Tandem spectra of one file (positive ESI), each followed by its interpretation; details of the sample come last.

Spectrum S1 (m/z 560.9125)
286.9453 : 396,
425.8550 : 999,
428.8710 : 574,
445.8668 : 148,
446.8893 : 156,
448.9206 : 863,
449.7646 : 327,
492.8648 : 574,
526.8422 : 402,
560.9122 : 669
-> Likely inorganic or metal-containing ion. Retention 3.2 min.

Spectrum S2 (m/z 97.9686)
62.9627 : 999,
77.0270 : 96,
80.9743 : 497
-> Likely inorganic or metal-containing ion. Retention 3.2 min.

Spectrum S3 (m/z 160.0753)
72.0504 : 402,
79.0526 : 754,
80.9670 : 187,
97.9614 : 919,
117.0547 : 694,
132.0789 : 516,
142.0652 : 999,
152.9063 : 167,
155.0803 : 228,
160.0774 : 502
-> Mass differences fit H2O to 142.0652. Low-mass fragments fit 142.0652 C10H8N+. Retention 3.3 min.

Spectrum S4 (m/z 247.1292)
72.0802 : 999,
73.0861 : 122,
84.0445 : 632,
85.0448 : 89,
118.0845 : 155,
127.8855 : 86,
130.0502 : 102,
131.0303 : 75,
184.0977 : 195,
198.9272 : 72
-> Likely Val-Glu, CC(C)C(N)C(=O)NC(CCC(=O)O)C(=O)O or a close isomer (C10H18N2O5, [M+H]+). A better scan would help confirm this. Retention 3.3 min.
Fragment ions: 72.0802 = C4H10N+; 84.0445 = C4H6NO+; 130.0502 = C5H8NO3+
Structure candidates for C10H18N2O5 [M+H]+, most likely first: Val-Glu, CC(C)C(N)C(=O)NC(CCC(=O)O)C(=O)O, p=31%; gamma-glutamylvaline, CC(C)C(NC(=O)CCC(N)C(=O)O)C(=O)O, p=21%; other, p=48%

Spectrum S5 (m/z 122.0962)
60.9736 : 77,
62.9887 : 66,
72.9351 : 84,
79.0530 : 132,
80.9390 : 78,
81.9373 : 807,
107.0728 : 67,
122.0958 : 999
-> Ion formula probably C8H12N+. Retention 3.3 min.

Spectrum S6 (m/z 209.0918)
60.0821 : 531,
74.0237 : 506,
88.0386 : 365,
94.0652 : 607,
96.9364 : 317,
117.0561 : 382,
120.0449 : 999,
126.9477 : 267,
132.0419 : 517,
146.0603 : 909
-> Tentatively Kynurenine, Nc1ccccc1C(=O)CC(N)C(=O)O or a related isomer (C10H12N2O3, [M+H]+). Retention 3.3 min.
Fragment ions: 74.0237 = C2H4NO2+; 88.0386 = C3H6NO2+; 94.0652 = C6H8N+; 117.0561 = C8H7N+•; 120.0449 = C7H6NO+ (C3H7NO2 lost); 146.0603 = C9H8NO+ (CH5NO2 lost)
Structure candidates for C10H12N2O3 [M+H]+, most likely first: Kynurenine, Nc1ccccc1C(=O)CC(N)C(=O)O, p=44%; other, p=56%

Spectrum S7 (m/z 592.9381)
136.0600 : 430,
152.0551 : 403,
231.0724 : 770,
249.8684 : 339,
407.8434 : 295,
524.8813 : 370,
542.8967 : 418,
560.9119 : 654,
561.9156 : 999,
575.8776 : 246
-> Likely inorganic or metal-containing ion. Retention 3.3 min.

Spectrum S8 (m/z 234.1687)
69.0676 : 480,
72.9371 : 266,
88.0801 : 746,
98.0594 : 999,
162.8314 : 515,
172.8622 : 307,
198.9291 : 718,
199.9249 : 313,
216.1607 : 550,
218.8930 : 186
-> Ion formula probably C11H24NO4+. A better scan would help confirm this. Much of the strong signal is not assigned to this ion. Retention 3.3 min.

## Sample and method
Organism: Homo sapiens
Acquired on: 6540 Q-TOF LC/MS
Treatment: IL-12/IL-18 plus anti-CD3/CD28
Material: MAIT cells (CD161+ TCR Va7.2+), intracellular extract
Time: 16 h
Study: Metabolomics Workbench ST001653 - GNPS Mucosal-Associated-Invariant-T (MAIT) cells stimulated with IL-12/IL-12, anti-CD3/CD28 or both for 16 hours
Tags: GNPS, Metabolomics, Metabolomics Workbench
